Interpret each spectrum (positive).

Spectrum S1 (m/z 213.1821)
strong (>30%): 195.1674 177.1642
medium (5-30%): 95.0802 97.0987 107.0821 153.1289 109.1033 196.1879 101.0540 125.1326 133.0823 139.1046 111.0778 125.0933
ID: Unassigned. Retention time: 6.2 min.

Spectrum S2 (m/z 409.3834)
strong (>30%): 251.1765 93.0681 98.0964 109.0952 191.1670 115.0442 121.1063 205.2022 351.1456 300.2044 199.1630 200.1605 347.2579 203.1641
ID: Tentative composition C30H49+. This scan alone may not settle the call. Some main peaks are unassigned, so the spectrum may be mixed. Retention time: 9.8 min.

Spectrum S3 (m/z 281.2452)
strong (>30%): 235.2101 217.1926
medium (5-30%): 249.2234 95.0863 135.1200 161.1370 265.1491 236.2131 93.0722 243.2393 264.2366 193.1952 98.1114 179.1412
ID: Unknown. Retention time: 8.0 min.

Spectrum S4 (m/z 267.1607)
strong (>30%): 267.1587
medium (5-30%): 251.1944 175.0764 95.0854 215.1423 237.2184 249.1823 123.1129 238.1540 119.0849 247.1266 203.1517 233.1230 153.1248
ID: Tentative composition C15H23O4+. This scan alone may not settle the call. Retention time: 4.6 min.

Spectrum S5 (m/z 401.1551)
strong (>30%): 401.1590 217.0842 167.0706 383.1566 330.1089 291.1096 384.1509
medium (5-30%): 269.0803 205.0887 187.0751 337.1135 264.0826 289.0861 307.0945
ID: Ion formula C22H25O7+; adduct and structure open. This scan alone may not settle the call. Retention time: 3.1 min.

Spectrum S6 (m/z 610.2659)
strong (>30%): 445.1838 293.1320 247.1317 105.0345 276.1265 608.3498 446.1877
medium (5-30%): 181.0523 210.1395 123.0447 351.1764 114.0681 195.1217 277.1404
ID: By mass alone: 123.0447 C7H7O2+. Retention time: 3.4 min.

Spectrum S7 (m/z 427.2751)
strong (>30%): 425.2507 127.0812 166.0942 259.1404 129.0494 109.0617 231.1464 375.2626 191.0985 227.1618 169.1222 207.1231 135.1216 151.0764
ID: By mass alone: 151.0764 C9H11O2+. Retention time: 4.0 min.

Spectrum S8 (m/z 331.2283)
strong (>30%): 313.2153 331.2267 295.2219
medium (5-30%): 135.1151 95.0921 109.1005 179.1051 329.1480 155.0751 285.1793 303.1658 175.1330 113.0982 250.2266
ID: Tentative composition C21H31O3+. This spectrum alone may not be enough to confirm it. Some main peaks are unassigned, so the spectrum may be mixed. Retention time: 5.3 min.

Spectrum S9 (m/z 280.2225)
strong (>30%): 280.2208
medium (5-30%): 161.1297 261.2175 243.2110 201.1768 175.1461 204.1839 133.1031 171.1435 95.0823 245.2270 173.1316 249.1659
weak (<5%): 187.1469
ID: Unassigned. Retention time: 5.6 min.

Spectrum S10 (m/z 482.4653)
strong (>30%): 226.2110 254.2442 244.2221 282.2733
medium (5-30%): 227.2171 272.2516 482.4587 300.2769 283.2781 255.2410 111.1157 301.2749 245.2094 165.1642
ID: By mass alone: 165.1642 C12H21+, 111.1157 C8H15+. Retention time: 9.7 min.

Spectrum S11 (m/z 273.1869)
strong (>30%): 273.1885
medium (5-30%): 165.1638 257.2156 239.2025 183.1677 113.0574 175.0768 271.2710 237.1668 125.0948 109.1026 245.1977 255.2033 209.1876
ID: Neutral losses: 2 H2O to 237.1668. By mass alone: 165.1638 C12H21+. Retention time: 5.6 min.

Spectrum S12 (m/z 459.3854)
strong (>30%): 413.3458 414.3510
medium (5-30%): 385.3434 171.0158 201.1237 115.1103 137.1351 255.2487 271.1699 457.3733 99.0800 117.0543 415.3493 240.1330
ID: Neutral losses: C2H6O to 413.3458. By mass alone: 117.0543 C5H9O3+. Retention time: 9.1 min.

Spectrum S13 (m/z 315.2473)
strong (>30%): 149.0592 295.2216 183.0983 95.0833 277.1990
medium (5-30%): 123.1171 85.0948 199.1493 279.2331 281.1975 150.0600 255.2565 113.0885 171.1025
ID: By mass alone: 123.1171 C9H15+. Retention time: 5.3 min.

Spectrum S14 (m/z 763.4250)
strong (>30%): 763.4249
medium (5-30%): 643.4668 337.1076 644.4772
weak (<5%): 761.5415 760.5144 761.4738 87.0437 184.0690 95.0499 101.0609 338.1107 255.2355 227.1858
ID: By mass alone: 95.0499 C6H7O+, 87.0437 C4H7O2+. Retention time: 8.3 min.

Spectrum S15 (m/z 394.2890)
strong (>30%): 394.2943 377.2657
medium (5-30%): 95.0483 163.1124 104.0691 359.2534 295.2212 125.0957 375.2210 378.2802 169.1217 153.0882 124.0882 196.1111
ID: Neutral losses: H2O + NH3 to 359.2534. By mass alone: 163.1124 C11H15O+, 104.0691 C4H10NO2+. Retention time: 4.8 min.

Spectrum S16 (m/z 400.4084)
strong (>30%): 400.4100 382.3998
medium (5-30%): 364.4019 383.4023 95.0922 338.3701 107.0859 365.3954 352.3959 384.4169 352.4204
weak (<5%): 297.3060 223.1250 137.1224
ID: Neutral losses: H2O to 382.3998. By mass alone: 107.0859 C8H11+. Retention time: 9.9 min.

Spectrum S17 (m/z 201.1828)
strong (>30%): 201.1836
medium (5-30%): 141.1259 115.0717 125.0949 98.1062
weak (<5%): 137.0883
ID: Tentative composition C12H25O2+. This scan alone may not settle the call. Retention time: 7.7 min.

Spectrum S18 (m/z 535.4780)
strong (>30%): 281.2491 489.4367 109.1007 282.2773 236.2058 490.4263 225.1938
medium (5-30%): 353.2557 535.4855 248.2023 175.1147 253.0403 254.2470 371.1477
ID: Neutral losses: C2H6O to 489.4367. By mass alone: 109.1007 C8H13+. Retention time: 9.3 min.

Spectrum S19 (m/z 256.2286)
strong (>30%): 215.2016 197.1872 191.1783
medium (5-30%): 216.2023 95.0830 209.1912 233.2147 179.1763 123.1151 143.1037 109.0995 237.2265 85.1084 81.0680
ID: Unknown. Retention time: 6.5 min.

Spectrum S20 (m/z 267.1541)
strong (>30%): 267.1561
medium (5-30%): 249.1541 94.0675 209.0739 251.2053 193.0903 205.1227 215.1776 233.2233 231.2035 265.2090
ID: Tentative composition C13H24NaO4+. This scan alone may not settle the call. Retention time: 9.9 min.

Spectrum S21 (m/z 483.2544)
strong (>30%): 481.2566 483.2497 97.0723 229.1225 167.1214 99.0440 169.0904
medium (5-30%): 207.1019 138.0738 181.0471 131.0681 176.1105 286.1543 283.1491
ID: No confident match or formula. Retention time: 3.5 min.

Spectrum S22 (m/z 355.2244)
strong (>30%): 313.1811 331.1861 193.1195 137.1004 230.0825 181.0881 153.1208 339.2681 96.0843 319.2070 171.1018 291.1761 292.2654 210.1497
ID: Unassigned. Retention time: 5.6 min.

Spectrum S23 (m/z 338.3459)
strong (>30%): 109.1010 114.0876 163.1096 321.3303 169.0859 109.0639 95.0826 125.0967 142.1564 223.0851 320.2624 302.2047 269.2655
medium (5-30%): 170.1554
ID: By mass alone: 125.0967 C8H13O+, 109.1010 C8H13+. Retention time: 9.6 min.

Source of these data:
Sample origin: Homo sapiens
MS platform: maXis
Preparation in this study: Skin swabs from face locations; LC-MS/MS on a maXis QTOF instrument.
Material: facial skin swab
Time: day 1, 8 hours after first use
Treatment: Colgate facial cleanser
Dataset: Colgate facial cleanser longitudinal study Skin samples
